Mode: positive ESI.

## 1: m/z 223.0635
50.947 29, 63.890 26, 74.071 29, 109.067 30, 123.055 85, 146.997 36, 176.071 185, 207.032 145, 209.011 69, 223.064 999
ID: Small ions: 123.055 C6H7N2O+. Eluted at 3.7 min.

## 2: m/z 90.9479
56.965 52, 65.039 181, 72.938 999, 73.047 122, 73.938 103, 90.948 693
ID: Losses from the precursor: H2O to 72.938. Eluted at 3.7 min.

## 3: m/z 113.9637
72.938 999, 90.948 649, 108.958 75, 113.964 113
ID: Probably not a sample metabolite as such: iron adduct ion, FeC2H4NO+. (p = 0.97). Eluted at 3.7 min.

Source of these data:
Species: Caenorhabditis elegans
Acquired on: Q Exactive HF
Genotype: wild type
Method: positive mode, MS2 top10
Strain: N2 (wild type)
Material: worm body (endo-metabolome)
Title: Serotonin biosynthesis and metabolism in C. elegans
